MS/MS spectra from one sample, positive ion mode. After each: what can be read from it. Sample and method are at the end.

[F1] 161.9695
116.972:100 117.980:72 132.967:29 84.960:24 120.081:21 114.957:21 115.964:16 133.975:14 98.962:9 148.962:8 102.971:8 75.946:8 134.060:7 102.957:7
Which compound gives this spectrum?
Likely inorganic or metal-containing ion. (p = 0.80). Eluted at 419 s.

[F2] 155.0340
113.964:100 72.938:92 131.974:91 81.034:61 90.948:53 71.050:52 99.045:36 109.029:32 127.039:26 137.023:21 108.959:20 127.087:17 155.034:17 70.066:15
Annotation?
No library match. No confident formula. Mass differences fit H2O to 137.023, CO to 127.039, CH2O2 to 109.029, C2H2O3 to 81.034. Small ions: 127.039 C6H7O3+, 109.029 C6H5O2+, 99.045 C5H7O2+, 81.034 C5H5O+, 71.050 C4H7O+. Eluted at 442 s.

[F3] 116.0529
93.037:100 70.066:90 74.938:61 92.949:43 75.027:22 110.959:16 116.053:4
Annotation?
Tentative composition C5H10NS+. This spectrum alone may not be enough to confirm it. Much of the strong signal is not assigned to this ion. Eluted at 437 s.

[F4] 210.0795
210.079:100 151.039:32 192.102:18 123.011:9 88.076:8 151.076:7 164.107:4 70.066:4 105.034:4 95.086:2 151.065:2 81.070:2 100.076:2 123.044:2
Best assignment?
The ion is C7H16NO4S+. Eluted at 437 s.

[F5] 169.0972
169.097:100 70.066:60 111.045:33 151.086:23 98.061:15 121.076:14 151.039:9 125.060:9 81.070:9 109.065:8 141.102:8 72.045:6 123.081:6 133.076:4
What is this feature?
[M+H]+ of C8H12N2O2; best candidate, uncertain: Cyclo(-Ala-Pro), CC1N=C(O)C2CCCN2C1=O. (p = 0.61). Eluted at 420 s.
Candidates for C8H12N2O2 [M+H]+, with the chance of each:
Cyclo(-Ala-Pro), CC1N=C(O)C2CCCN2C1=O, p=0.61
none of these, p=0.39
Peaks:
70.066 C4H8N+ loss of C4H5NO2
72.045 C3H6NO+ loss of C5H7NO
81.070 C6H9+ loss of C2H4N2O2
98.061 C5H8NO+ loss of C3H5NO
109.065 C7H9O+ loss of CH4N2O
111.045 C6H7O2+ loss of C2H6N2
121.076 C7H9N2+ loss of CH4O2
125.060 C7H9O2+ loss of CH4N2
133.076 C8H9N2+ loss of 2 H2O
141.102 C7H13N2O+ loss of CO
151.086 C8H11N2O+ loss of H2O
169.097 precursor

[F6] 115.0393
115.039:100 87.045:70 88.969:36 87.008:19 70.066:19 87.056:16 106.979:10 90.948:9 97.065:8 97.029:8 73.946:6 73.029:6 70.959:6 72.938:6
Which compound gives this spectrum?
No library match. No confident formula. Mass differences fit H2O to 97.029, CO to 87.045, C2H4 to 87.008. Small ions: 97.029 C5H5O2+, 87.045 C4H7O2+, 87.008 C3H3O3+, 73.029 C3H5O2+. Eluted at 433 s.

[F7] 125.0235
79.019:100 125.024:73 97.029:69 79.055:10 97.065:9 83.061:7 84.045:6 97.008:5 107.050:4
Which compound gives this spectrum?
Tentative composition C6H5O3+. (p = 0.79). Eluted at 435 s.
Candidates, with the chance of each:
O=C1C=CC(O)=CC1=O as [M+H]+ (in silico), p=0.08
2,5-Furandicarboxaldehyde, O=Cc1ccc(C=O)o1 as [M+H]+, p=0.06
cis,cis-muconic acid, O=C(O)C=CC=CC(=O)O as [M+H-H2O]+, p=0.05
2-(5-oxofuran-2-ylidene)acetaldehyde, O=CC=C1C=CC(=O)O1 as [M+H]+, p=0.03
none of these, p=0.78
Peaks:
79.019 C5H3O+ loss of CH2O2
97.029 C5H5O2+ loss of CO
125.024 precursor

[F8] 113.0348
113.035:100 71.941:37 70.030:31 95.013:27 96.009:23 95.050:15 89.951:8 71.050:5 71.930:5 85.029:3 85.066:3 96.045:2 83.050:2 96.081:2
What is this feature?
The ion is C4H5N2O2+. Eluted at 418 s.

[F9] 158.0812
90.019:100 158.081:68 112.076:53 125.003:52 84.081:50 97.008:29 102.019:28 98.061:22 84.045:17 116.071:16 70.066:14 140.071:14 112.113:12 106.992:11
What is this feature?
Ion C7H12NO3+, likely [M+H]+ of C7H11NO3; structure open. Likely class: Carboxylic acids and derivatives. (p = 0.75). Eluted at 427 s.
Peaks:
70.066 C4H8N+ loss of C3H4O3
84.045 C4H6NO+ loss of C3H6O2
84.081 C5H10N+ loss of C2H2O3
90.019 C2H4NO3+ loss of C5H8
98.061 C5H8NO+ loss of C2H4O2
102.019 C3H4NO3+ loss of C4H8
112.076 C6H10NO+ loss of CH2O2
116.071 C5H10NO2+ loss of C2H2O
140.071 C7H10NO2+ loss of H2O
158.081 precursor

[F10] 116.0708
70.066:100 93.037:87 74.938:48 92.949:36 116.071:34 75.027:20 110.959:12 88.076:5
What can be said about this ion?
[M+H]+ of C5H9NO2, probably Proline, O=C(O)C1CCCN1. Much of the strong signal is not assigned to this ion. Eluted at 421 s.

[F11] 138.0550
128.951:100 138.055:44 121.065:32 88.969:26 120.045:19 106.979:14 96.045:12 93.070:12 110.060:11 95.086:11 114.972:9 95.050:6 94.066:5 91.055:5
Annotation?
The ion is C7H8NO2+. Much of the strong signal is not assigned to this ion. Eluted at 430 s.

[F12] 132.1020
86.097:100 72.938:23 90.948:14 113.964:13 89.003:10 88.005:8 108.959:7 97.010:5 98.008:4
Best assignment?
[M+H]+ of C6H13NO2; a weak lead is Leucine, CC(C)CC(N)C(=O)O or something close to it. Likely class: Carboxylic acids and derivatives. (p = 0.67). Eluted at 428 s.
Candidates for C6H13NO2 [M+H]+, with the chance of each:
Leucine, CC(C)CC(N)C(=O)O, p=0.67
Isoleucine, CCC(C)C(N)C(=O)O, p=0.06
none of these, p=0.27
Peaks:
86.097 C5H12N+ loss of CH2O2

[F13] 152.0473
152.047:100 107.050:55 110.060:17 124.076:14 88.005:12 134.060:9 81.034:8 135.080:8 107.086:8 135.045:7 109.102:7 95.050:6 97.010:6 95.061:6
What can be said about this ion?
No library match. No confident formula. Small ions: 107.050 C7H7O+, 95.050 C6H7O+, 81.034 C5H5O+. Eluted at 437 s.

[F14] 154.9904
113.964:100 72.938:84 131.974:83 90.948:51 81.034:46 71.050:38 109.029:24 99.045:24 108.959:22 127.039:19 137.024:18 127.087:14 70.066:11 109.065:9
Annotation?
Likely inorganic or metal-containing ion. (p = 0.80). Eluted at 445 s.

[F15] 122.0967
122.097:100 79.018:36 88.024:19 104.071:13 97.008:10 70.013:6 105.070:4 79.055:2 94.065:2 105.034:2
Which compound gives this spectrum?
Tentative composition C8H12N+. This spectrum alone may not be enough to confirm it. Eluted at 433 s.

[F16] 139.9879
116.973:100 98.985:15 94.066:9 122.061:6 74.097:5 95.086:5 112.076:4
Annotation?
Likely inorganic or metal-containing ion. (p = 0.80). Eluted at 443 s.

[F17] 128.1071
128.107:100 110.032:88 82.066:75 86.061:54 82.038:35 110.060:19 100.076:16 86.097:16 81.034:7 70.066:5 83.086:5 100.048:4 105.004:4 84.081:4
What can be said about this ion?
Tentative composition C7H14NO+. (p = 0.63). Eluted at 439 s.
Peaks:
70.066 C4H8N+ loss of C3H6O
82.066 C5H8N+ loss of C2H6O
83.086 C6H11+ loss of CH3NO
84.081 C5H10N+ loss of C2H4O
86.061 C4H8NO+ loss of C3H6
86.097 C5H12N+ loss of C2H2O
100.076 C5H10NO+ loss of C2H4
128.107 precursor

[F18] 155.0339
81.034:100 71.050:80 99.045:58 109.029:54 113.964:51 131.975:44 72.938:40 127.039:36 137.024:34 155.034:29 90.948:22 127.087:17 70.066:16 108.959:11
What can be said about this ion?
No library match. No confident formula. Mass differences fit H2O to 137.024, CO to 127.039, CH2O2 to 109.029, C2H2O3 to 81.034. Small ions: 127.039 C6H7O3+, 109.029 C6H5O2+, 99.045 C5H7O2+, 81.034 C5H5O+, 71.050 C4H7O+. Eluted at 419 s.

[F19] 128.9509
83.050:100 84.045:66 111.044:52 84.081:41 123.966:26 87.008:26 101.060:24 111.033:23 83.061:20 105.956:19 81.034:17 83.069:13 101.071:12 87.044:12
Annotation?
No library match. No confident formula. Eluted at 436 s.

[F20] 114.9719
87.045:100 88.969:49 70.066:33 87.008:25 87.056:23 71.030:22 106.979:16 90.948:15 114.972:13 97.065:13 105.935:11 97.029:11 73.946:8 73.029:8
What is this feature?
Likely iron adduct ion: FeC2H5NO+. A better scan would help confirm this. (p = 0.95). Eluted at 441 s.

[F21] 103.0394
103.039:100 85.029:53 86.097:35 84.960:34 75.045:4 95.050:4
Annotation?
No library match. No confident formula. Mass differences fit H2O to 85.029. Small ions: 85.029 C4H5O2+. Eluted at 434 s.

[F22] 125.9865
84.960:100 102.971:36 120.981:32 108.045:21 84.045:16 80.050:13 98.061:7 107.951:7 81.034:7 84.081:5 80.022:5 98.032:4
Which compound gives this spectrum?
Likely calcium adduct ion: CaC3H4NO2+. (p = 0.65). Eluted at 428 s.

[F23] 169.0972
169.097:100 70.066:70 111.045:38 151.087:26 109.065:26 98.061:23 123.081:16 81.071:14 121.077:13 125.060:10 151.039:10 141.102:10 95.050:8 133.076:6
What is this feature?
[M+H]+ of C8H12N2O2; best candidate, uncertain: Cyclo(-Ala-Pro), CC1N=C(O)C2CCCN2C1=O. (p = 0.61). Eluted at 444 s.
Candidates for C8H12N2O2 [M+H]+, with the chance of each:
Cyclo(-Ala-Pro), CC1N=C(O)C2CCCN2C1=O, p=0.61
none of these, p=0.39
Peaks:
70.066 C4H8N+ loss of C4H5NO2
81.071 C6H9+ loss of C2H4N2O2
95.050 C6H7O+ loss of C2H6N2O
98.061 C5H8NO+ loss of C3H5NO
109.065 C7H9O+ loss of CH4N2O
111.045 C6H7O2+ loss of C2H6N2
121.077 C7H9N2+ loss of CH4O2
125.060 C7H9O2+ loss of CH4N2
133.076 C8H9N2+ loss of 2 H2O
141.102 C7H13N2O+ loss of CO
151.087 C8H11N2O+ loss of H2O
169.097 precursor

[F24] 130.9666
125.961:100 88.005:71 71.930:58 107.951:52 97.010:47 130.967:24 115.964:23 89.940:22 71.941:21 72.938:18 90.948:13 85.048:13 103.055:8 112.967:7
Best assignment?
Likely iron adduct ion: FeC2H5NO2+. (p = 0.97). Eluted at 435 s.

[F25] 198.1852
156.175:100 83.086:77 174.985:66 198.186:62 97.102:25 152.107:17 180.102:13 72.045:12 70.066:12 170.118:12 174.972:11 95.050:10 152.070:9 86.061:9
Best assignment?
Ion C12H24NO+, likely [M+H]+ of C12H23NO; structure open. (p = 0.77). Eluted at 420 s.
Peaks:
70.066 C4H8N+
72.045 C3H6NO+
83.086 C6H11+
86.061 C4H8NO+
95.050 C6H7O+
97.102 C7H13+
156.175 C10H22N+ loss of C2H2O
198.186 precursor

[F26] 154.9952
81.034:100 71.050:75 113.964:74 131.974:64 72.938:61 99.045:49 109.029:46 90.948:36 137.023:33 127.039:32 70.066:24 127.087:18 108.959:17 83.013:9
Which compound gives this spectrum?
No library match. No confident formula. Small ions: 83.013 C4H3O2+. Eluted at 431 s.

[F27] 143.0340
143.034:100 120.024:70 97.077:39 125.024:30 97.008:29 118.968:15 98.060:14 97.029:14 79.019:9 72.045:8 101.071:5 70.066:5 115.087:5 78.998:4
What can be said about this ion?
Ion C6H7O4+, likely [M+H]+ of C6H6O4; structure open. Eluted at 438 s.

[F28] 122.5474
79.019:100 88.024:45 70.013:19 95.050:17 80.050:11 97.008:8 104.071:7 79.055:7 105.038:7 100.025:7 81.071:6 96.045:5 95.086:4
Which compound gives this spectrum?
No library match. No confident formula. Eluted at 442 s.

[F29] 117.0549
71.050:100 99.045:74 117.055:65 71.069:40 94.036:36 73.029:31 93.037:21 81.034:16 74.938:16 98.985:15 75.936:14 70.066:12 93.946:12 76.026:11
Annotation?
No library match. No confident formula. Mass differences fit H2O to 99.045, 2 H2O to 81.034, CH2O2 to 71.050. Small ions: 99.045 C5H7O2+, 71.050 C4H7O+. Eluted at 431 s.

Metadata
Instrument: Q Exactive
This injection: run type: blank
Data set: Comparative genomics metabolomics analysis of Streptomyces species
